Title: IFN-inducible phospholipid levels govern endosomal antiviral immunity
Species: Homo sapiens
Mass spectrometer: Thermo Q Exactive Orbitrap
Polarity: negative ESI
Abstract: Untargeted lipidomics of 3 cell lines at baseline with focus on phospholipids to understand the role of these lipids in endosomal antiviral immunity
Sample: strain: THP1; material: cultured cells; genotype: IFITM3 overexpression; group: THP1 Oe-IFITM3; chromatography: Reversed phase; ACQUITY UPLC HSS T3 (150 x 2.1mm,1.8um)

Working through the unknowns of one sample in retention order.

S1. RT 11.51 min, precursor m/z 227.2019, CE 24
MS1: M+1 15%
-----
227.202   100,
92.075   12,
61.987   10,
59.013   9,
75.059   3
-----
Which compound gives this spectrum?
Best ion formula, uncertain: C14H27O2-. May be an in-source fragment.

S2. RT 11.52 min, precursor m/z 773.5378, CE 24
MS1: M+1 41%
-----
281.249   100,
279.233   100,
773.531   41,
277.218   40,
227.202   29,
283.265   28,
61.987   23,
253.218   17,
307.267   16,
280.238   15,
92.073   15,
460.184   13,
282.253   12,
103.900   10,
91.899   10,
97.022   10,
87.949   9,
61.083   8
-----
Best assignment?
Best ion formula, uncertain: C42H78O10P-. Estimated probability 0.87.
Annotated peaks: 227.202 C14H27O2-; 253.218 C16H29O2-; 277.218 C18H29O2-; 279.233 C18H31O2-; 281.249 C18H33O2-; 283.265 C18H35O2-; 773.531 C42H78O10P- (precursor)

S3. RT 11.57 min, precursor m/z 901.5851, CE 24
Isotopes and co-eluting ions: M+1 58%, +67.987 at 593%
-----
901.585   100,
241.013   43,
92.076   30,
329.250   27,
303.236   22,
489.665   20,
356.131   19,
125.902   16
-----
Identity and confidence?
Likely formula C48H87O13P ([M-H]-, ion C48H86O13P-). Likely class: Glycerophospholipids. This scan alone may not settle the call. Estimated probability 0.92.
Annotated peaks: 241.013 C6H10O8P-; 329.250 C22H33O2-; 901.585 C48H86O13P- (precursor)

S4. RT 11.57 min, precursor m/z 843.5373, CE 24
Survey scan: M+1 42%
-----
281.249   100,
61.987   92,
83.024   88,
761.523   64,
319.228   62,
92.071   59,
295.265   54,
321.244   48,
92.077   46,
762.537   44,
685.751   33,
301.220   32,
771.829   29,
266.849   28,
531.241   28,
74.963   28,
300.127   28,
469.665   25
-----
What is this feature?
Best ion formula, uncertain: C43H81NaO12P-. Another ion of the same compound would help confirm this.

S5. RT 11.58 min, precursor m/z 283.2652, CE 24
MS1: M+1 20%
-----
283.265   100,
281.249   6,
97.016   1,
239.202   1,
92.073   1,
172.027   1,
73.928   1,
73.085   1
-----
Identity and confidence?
The ion is C18H35O2-. May be an in-source fragment.

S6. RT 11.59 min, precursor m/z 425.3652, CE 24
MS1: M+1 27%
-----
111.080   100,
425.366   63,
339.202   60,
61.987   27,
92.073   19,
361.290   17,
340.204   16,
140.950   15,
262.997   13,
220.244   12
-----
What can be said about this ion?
Best ion formula, uncertain: C26H49O4-. This scan alone may not settle the call. Much of the strong signal is not assigned to this ion.

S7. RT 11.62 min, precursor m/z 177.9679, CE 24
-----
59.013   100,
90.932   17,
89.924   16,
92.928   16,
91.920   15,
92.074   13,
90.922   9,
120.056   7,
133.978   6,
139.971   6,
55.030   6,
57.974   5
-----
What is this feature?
Reads as inorganic or metal-containing ion. Estimated probability 0.80.

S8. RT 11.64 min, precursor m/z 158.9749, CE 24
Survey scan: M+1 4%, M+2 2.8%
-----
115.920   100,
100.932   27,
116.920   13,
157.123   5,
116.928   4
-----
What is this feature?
Reads as inorganic or metal-containing ion. Estimated probability 0.80.

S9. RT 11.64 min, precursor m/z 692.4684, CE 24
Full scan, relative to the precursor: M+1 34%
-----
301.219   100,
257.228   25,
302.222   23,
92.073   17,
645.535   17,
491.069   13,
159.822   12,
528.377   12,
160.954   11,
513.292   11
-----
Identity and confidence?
Likely the lipid PE O-34:6 (C39H68NO7P, [M-H]-). Estimated probability 0.72.
Annotated peaks: 92.073 C3H10NO2-; 257.228 C19H29-

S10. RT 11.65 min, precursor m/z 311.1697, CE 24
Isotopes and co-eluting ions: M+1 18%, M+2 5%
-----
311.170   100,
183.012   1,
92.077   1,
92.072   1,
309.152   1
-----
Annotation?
Likely formula C17H28O3S ([M-H]-, ion C17H27O3S-).

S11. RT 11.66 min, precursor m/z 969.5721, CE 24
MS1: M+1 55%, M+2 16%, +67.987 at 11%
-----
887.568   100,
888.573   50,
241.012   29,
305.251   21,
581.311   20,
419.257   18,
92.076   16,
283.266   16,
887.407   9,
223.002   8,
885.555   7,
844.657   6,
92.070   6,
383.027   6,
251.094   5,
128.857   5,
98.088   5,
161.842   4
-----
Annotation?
Tentatively the lipid PI 39:3 (C48H87O13P, [M-H+HCOONa]-). Another ion of the same compound would help confirm this. Estimated probability 0.51.
Annotated peaks: 251.094 C13H15O5-; 581.311 C27H50O11P-; 887.568 C47H84O13P- (C2H3NaO2 lost)

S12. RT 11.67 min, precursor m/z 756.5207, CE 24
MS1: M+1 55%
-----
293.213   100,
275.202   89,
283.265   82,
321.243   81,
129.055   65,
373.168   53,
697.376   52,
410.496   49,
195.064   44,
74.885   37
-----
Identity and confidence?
Likely the lipid PE 36:3;O (C41H76NO9P, [M-H]-).

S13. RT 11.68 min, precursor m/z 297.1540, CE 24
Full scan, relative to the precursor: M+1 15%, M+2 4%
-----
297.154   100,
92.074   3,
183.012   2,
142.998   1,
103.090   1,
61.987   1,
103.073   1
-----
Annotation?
The ion is C16H25O3S-. This scan alone may not settle the call.

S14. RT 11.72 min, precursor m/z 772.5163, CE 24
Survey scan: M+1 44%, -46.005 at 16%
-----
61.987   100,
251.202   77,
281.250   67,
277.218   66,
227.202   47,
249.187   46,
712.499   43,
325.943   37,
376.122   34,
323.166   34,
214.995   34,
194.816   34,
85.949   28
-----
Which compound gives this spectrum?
The ion is C41H75NO10P-. Estimated probability 1.00.
Annotated peaks: 227.202 C14H27O2-; 249.187 C16H25O2-; 251.202 C16H27O2-; 277.218 C18H29O2-; 281.250 C18H33O2-; 323.166 C21H23O3-

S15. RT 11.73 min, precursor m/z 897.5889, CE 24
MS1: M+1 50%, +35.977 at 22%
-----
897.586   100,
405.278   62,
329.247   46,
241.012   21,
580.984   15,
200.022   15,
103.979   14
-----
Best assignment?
The ion is C49H86O12P-. This scan alone may not settle the call.

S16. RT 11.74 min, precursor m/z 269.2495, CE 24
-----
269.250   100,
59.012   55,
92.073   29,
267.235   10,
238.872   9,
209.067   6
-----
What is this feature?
The ion is C17H33O2-. The spectrum may be mixed.

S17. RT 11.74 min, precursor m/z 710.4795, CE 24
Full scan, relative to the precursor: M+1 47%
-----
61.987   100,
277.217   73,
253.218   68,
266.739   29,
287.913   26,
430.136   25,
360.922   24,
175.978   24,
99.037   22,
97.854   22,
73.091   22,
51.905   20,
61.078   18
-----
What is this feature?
Best ion formula, uncertain: C39H69NO8P-.

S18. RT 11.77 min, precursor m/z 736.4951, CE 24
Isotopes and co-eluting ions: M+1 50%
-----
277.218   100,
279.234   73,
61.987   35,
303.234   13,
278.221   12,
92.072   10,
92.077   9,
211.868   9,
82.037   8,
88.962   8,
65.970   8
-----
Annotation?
Best ion formula, uncertain: C41H71NO8P-. Likely class: Glycerophospholipids. Estimated probability 0.77.
Annotated peaks: 92.072 C3H10NO2-; 277.218 C18H29O2-; 279.234 C18H31O2-; 303.234 C20H31O2-

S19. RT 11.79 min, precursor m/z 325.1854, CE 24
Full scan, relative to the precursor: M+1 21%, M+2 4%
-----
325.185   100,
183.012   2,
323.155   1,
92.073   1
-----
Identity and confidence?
Likely formula C18H30O3S ([M-H]-, ion C18H29O3S-). Likely class: Benzene and substituted derivatives. Estimated probability 0.87.
Annotated peaks: 183.012 C8H7O3S- (C10H22 lost); 325.185 C18H29O3S- (precursor)
Ranked candidates for C18H30O3S [M-H]-: 4-dodecan-3-ylbenzenesulfonic acid, CCCCCCCCCC(CC)c1ccc(S(=O)(=O)O)cc1 (7%); 3-dodecylbenzenesulfonic acid, CCCCCCCCCCCCc1cccc(S(=O)(=O)O)c1 (6%); 4-dodecan-2-ylbenzenesulfonic acid, CCCCCCCCCCC(C)c1ccc(S(=O)(=O)O)cc1 (6%); Dodecylbenzenesulfonic acid, CCCCCCCCCCCCc1ccc(S(=O)(=O)O)cc1 (6%); 2-dodecylbenzenesulfonic acid, CCCCCCCCCCCCc1ccccc1S(=O)(=O)O (5%); other (70%)

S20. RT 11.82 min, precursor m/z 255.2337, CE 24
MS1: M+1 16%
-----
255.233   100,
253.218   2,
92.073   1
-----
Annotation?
Best ion formula, uncertain: C16H31O2-. May be an in-source fragment.

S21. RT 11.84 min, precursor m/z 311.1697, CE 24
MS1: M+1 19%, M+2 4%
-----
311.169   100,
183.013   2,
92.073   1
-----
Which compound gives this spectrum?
Likely formula C17H28O3S ([M-H]-, ion C17H27O3S-). Likely class: Benzene and substituted derivatives. This scan alone may not settle the call. Estimated probability 0.91.
Annotated peaks: 183.013 C8H7O3S- (C9H20 lost); 311.169 C17H27O3S- (precursor)

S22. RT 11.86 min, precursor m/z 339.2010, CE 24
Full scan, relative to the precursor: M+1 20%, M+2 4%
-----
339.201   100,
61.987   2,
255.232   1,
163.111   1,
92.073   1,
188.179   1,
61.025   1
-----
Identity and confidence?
Best ion formula, uncertain: C19H31O3S-. This scan alone may not settle the call.

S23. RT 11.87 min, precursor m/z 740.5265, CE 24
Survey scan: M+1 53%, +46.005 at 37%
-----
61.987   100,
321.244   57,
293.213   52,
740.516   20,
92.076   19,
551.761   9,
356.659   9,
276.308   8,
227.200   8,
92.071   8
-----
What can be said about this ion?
Best ion formula, uncertain: C41H75NO8P-. Estimated probability 0.61.
Annotated peaks: 92.071 C3H10NO2-; 293.213 C18H29O3-; 321.244 C20H33O3-; 740.516 C41H75NO8P- (precursor)

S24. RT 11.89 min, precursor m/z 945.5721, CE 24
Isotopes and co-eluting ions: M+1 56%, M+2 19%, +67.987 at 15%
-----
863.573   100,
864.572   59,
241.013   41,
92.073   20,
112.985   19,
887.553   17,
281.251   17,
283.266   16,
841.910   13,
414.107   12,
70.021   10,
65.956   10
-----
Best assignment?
Best ion formula, uncertain: C47H87NaO15P-. Another ion of the same compound would help confirm this.

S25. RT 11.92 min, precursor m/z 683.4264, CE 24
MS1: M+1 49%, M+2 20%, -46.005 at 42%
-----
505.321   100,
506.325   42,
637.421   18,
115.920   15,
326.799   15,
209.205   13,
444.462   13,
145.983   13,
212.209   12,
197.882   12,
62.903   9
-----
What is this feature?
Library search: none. Formula candidates: C34H59N4O10- 0.18. Neutral losses: CH2O2 to 637.421.
